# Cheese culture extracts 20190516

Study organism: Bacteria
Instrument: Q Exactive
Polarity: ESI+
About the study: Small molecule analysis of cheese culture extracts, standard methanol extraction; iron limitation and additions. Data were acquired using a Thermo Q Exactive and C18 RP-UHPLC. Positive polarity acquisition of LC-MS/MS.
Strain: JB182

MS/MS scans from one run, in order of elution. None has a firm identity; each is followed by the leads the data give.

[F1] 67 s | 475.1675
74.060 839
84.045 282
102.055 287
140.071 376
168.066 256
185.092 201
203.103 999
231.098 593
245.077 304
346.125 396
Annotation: Tentative composition C18H27N4O11+. Estimated probability 0.56.
Peak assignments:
- 74.060: C3H8NO+
- 84.045: C4H6NO+
- 102.055: C4H8NO2+
- 140.071: C7H10NO2+
- 168.066: C8H10NO3+
- 185.092: C8H13N2O3+
- 203.103: C8H15N2O4+
- 231.098: C9H15N2O5+
- 245.077: C9H13N2O6+
- 346.125: C13H20N3O8+

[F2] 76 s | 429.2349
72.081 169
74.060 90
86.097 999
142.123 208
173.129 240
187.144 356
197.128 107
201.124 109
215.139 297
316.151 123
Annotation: Tentative composition C19H33N4O7+. Estimated probability 0.88.
Peak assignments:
- 72.081: C4H10N+
- 74.060: C3H8NO+
- 86.097: C5H12N+
- 142.123: C8H16NO+
- 173.129: C8H17N2O2+
- 187.144: C9H19N2O2+
- 197.128: C10H17N2O2+
- 201.124: C9H17N2O3+
- 215.139: C10H19N2O3+
- 316.151: C13H22N3O6+

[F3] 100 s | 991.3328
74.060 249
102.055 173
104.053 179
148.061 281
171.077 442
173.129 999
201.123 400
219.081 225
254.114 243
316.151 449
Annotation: Low-mass fragments fit 173.129 C8H17N2O2+, 171.077 C7H11N2O3+, 148.061 C5H10NO4+, 102.055 C4H8NO2+, 74.060 C3H8NO+.

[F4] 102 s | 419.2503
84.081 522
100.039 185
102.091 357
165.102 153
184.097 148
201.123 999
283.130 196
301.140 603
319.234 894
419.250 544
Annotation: [M+H]+ of C18H34N4O7; best candidate, uncertain: bisucaberin B, NCCCCCN(O)C(=O)CCC(=O)NCCCCCN(O)C(=O)CCC(=O)O. Likely class: Fatty Acyls. Estimated probability 0.57.
Chance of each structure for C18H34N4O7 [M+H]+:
- bisucaberin B, NCCCCCN(O)C(=O)CCC(=O)NCCCCCN(O)C(=O)CCC(=O)O, p=57%
- something else, p=43%
Peak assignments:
- 84.081: C5H10N+
- 100.039: C4H6NO2+
- 102.091: C5H12NO+
- 165.102: C9H13N2O+
- 184.097: C9H14NO3+
- 201.123: C9H17N2O3+
- 301.140: C13H21N2O6+
- 319.234: C14H31N4O4+
- 419.250: C18H35N4O7+ (precursor)

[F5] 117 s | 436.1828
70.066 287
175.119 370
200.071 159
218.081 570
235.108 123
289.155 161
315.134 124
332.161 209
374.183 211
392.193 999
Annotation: Ion C19H26N5O7+, likely [M+H]+ of C19H25N5O7; structure open. Estimated probability 0.70.
Peak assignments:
- 70.066: C4H8N+
- 175.119: C6H15N4O2+
- 200.071: C12H10NO2+
- 218.081: C12H12NO3+
- 235.108: C12H15N2O3+
- 289.155: C16H21N2O3+
- 315.134: C17H19N2O4+
- 332.161: C17H22N3O4+
- 374.183: C18H24N5O4+
- 392.193: C18H26N5O5+

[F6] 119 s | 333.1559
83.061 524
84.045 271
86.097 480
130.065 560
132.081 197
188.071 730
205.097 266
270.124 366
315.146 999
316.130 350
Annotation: [M+H]+ of C16H20N4O4; a weak lead is Glutaminyl-tryptophan, NC(=O)CCC(N)C(=O)NC(Cc1c[nH]c2ccccc12)C(=O)O or something close to it. Estimated probability 0.65.
Chance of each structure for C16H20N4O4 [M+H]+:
- Glutaminyl-tryptophan, NC(=O)CCC(N)C(=O)NC(Cc1c[nH]c2ccccc12)C(=O)O, p=65%
- NC(=O)C(N)CCC(=O)NC(Cc1c[nH]c2ccccc12)C(=O)O, p=4%
- something else, p=31%
Peak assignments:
- 83.061: C4H7N2+
- 84.045: C4H6NO+
- 86.097: C5H12N+
- 130.065: C9H8N+
- 132.081: C9H10N+
- 188.071: C11H10NO2+
- 205.097: C11H13N2O2+
- 270.124: C15H16N3O2+
- 315.146: C16H19N4O3+
- 316.130: C16H18N3O4+

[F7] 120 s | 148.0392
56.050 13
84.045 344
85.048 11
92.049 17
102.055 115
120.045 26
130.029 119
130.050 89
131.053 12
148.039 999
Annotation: Tentative composition C8H6NO2+.

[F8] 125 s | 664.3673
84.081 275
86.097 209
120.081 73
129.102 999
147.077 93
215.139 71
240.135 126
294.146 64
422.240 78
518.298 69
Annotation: [M+H]+ of C31H49N7O9; a weak lead is CCC(C)C(N)C(=O)NC(CCC(=O)O)C(=O)NC(CCCCN)C(=O)NC(Cc1ccccc1)C(=O)NC(CCC(N)=O)C(=O)O or something close to it. Estimated probability 0.52.
Chance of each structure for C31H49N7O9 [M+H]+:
- CCC(C)C(N)C(=O)NC(CCC(=O)O)C(=O)NC(CCCCN)C(=O)NC(Cc1ccccc1)C(=O)NC(CCC(N)=O)C(=O)O, p=38%
- something else, p=62%
Peak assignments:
- 84.081: C5H10N+
- 86.097: C5H12N+
- 120.081: C8H10N+
- 129.102: C6H13N2O+
- 147.077: C5H11N2O3+
- 215.139: C10H19N2O3+
- 240.135: C11H18N3O3+
- 518.298: C26H40N5O6+

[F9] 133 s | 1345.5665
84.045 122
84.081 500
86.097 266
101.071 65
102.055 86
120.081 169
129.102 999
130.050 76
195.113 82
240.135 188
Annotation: Low-mass fragments fit 130.050 C5H8NO3+, 129.102 C6H13N2O+, 120.081 C8H10N+, 102.055 C4H8NO2+, 101.071 C4H9N2O+, 86.097 C5H12N+, 84.081 C5H10N+, 84.045 C4H6NO+. Commonly read as 120.081 (phenylalanine immonium), 86.097 (leucine or isoleucine immonium), 84.081 (lysine or pipecolate immonium), though other structures fit.

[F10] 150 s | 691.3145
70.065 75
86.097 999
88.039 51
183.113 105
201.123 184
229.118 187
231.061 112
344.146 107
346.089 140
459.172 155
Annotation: Low-mass fragments fit 88.039 C3H6NO2+, 86.097 C5H12N+, 70.065 C4H8N+. Commonly read as 86.097 (leucine or isoleucine immonium), though other structures fit.

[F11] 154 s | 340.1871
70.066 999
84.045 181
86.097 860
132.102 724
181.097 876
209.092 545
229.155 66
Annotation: [M+H]+ of C16H25N3O5; a weak lead is CCC(C)C(NC(=O)C1CCC(=O)N1)C(=O)N1CCCC1C(=O)O or something close to it. Estimated probability 0.51.
Chance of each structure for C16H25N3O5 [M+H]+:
- CCC(C)C(NC(=O)C1CCC(=O)N1)C(=O)N1CCCC1C(=O)O, p=6%
- CC(C)CC(NC(=O)C1CCCN1C(=O)C1CCC(=O)N1)C(=O)O (in silico), p=3%
- CCC(C)C(NC(=O)C1CCCN1C(=O)C1CCC(=O)N1)C(=O)O (in silico), p=3%
- something else, p=88%
Peak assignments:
- 70.066: C4H8N+
- 84.045: C4H6NO+
- 86.097: C5H12N+
- 132.102: C6H14NO2+
- 181.097: C9H13N2O2+
- 209.092: C10H13N2O3+
- 229.155: C11H21N2O3+

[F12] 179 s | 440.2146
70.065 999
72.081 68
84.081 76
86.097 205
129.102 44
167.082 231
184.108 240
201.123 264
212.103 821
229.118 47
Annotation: Ranked ion formulas (unconfirmed): C19H30N5O7+ (score 0.14, explains 100%). Low-mass fragments fit 167.082 C8H11N2O2+, 86.097 C5H12N+, 84.081 C5H10N+, 72.081 C4H10N+, 70.065 C4H8N+. Commonly read as 86.097 (leucine or isoleucine immonium), 70.065 (proline immonium), though other structures fit.

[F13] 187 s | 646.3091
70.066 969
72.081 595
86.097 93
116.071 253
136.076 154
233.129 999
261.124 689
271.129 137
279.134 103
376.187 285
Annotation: Tentative composition C31H44N5O10+. Estimated probability 0.52.
Peak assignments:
- 70.066: C4H8N+
- 72.081: C4H10N+
- 86.097: C5H12N+
- 116.071: C5H10NO2+
- 136.076: C8H10NO+
- 233.129: C13H17N2O2+
- 261.124: C14H17N2O3+
- 271.129: C12H19N2O5+
- 279.134: C14H19N2O4+
- 376.187: C19H26N3O5+

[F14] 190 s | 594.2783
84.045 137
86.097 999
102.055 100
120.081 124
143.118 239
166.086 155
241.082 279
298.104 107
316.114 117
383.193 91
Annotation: Low-mass fragments fit 166.086 C9H12NO2+, 143.118 C7H15N2O+, 120.081 C8H10N+, 102.055 C4H8NO2+, 86.097 C5H12N+, 84.045 C4H6NO+. Commonly read as 86.097 (leucine or isoleucine immonium), though other structures fit.

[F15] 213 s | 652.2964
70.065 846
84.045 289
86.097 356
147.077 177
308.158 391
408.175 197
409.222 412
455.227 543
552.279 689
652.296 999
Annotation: Low-mass fragments fit 147.077 C5H11N2O3+, 86.097 C5H12N+, 84.045 C4H6NO+, 70.065 C4H8N+. Commonly read as 86.097 (leucine or isoleucine immonium), 84.045 (glutamate or glutamine fragment), 70.065 (proline immonium), though other structures fit.

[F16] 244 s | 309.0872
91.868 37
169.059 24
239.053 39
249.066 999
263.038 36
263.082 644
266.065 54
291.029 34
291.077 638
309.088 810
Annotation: Ion C17H13N2O4+, likely [M+H]+ of C17H12N2O4; structure open. Estimated probability 0.87.
Chance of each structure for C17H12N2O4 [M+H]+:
- Chaetominedione, O=c1[nH]c(O)c2cc3ccccc3nc2c1-c1ccc(CO)o1, p=29%
- Flazin, O=C(O)c1cc2c([nH]c3ccccc32)c(-c2ccc(CO)o2)n1, p=22%
- COC(=O)C1(O)c2ccccc2N=C2C(=O)c3ccccc3N21, p=11%
- something else, p=38%
Peak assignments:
- 249.066: C15H9N2O2+
- 263.082: C16H11N2O2+
- 291.077: C17H11N2O3+
- 309.088: C17H13N2O4+ (precursor)

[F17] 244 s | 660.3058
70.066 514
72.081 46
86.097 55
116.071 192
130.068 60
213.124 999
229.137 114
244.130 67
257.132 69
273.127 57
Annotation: Low-mass fragments fit 116.071 C5H10NO2+, 86.097 C5H12N+, 70.066 C4H8N+. Commonly read as 70.066 (proline immonium), though other structures fit.

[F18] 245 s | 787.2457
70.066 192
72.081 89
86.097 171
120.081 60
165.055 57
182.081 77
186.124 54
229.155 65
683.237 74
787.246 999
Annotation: Low-mass fragments fit 120.081 C8H10N+, 86.097 C5H12N+, 72.081 C4H10N+, 70.066 C4H8N+. Commonly read as 120.081 (phenylalanine immonium), 86.097 (leucine or isoleucine immonium), 70.066 (proline immonium), though other structures fit.

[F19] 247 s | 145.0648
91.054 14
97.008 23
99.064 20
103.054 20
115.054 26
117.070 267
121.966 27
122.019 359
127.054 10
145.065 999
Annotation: Composition C10H9O+; not identified further. A better scan would help confirm this.

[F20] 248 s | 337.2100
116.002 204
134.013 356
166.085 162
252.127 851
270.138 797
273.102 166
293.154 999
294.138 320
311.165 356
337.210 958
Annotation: Composition C16H30N2NaO4+; not identified further. A better scan would help confirm this. Some main peaks are unassigned, so the spectrum may be mixed.

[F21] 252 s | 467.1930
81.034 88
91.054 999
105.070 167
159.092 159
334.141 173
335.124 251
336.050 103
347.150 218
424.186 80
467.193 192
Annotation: Ion C24H27N4O6+, likely [M+H]+ of C24H26N4O6; structure open. Likely class: Pteridines and derivatives. Estimated probability 0.85.
Chance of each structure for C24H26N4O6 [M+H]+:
- Cc1cc2nc3c(=O)n(Cc4ccccc4)c(=O)nc-3n(CC(O)C(O)C(O)CO)c2cc1C, p=30%
- something else, p=70%
Peak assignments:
- 81.034: C5H5O+
- 91.054: C7H7+
- 105.070: C8H9+
- 159.092: C10H11N2+
- 334.141: C16H20N3O5+
- 335.124: C16H19N2O6+
- 336.050: C18H10NO6+
- 467.193: C24H27N4O6+ (precursor)

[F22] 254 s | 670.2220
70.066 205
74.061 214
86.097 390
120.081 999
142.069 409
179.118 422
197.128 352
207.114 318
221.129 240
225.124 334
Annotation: Low-mass fragments fit 120.081 C8H10N+, 86.097 C5H12N+, 74.061 C3H8NO+, 70.066 C4H8N+. Commonly read as 120.081 (phenylalanine immonium), 86.097 (leucine or isoleucine immonium), 70.066 (proline immonium), though other structures fit.

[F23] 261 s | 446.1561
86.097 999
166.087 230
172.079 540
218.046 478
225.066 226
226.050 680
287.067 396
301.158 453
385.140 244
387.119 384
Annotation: Low-mass fragments fit 86.097 C5H12N+. Commonly read as 86.097 (leucine or isoleucine immonium), though other structures fit.

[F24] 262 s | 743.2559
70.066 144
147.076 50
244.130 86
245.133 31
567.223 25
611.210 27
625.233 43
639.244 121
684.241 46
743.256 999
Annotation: Ranked ion formulas (unconfirmed): C38H39N4O12+ (score 0.11, explains 83%). Mass differences fit C6H8O6 to 567.223. Low-mass fragments fit 147.076 C5H11N2O3+, 70.066 C4H8N+. Commonly read as 70.066 (proline immonium), though other structures fit.

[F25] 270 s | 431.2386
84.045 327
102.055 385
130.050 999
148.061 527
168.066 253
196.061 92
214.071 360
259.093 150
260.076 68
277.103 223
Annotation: Tentative composition C20H35N2O8+. Estimated probability 0.83.
Peak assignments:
- 84.045: C4H6NO+
- 102.055: C4H8NO2+
- 130.050: C5H8NO3+
- 148.061: C5H10NO4+
- 168.066: C8H10NO3+
- 196.061: C9H10NO4+
- 214.071: C9H12NO5+
- 259.093: C10H15N2O6+
- 260.076: C10H14NO7+
- 277.103: C10H17N2O7+

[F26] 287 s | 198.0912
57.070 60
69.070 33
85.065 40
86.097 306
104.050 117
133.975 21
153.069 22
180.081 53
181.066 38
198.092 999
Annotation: Composition C13H12NO+; not identified further.

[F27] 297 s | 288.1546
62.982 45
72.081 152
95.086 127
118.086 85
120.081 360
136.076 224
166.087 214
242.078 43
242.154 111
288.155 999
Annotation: Low-mass fragments fit 166.087 C9H12NO2+, 136.076 C8H10NO+, 120.081 C8H10N+, 118.086 C5H12NO2+, 95.086 C7H11+, 72.081 C4H10N+. Commonly read as 136.076 (tyrosine immonium), 120.081 (phenylalanine immonium), though other structures fit.

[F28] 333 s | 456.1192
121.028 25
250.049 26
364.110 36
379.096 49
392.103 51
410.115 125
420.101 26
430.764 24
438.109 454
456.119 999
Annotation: Ion C25H18N3O6+, likely [M+H]+ of C25H17N3O6; structure open. Estimated probability 0.76.
Peak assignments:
- 121.028: C7H5O2+
- 250.049: C15H8NO3+
- 392.103: C24H14N3O3+
- 410.115: C24H16N3O4+
- 438.109: C25H16N3O5+
- 456.119: C25H18N3O6+ (precursor)

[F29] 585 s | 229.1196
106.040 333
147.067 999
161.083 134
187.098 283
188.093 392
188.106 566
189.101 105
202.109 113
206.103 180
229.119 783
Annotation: Tentative composition C11H13N6+. Estimated probability 0.57.
Peak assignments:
- 106.040: C5H4N3+
- 147.067: C7H7N4+
- 161.083: C8H9N4+
- 187.098: C10H11N4+
- 188.093: C9H10N5+
- 188.106: C10H12N4+•
- 189.101: C9H11N5+•
- 202.109: C10H12N5+
- 229.119: C11H13N6+ (precursor)
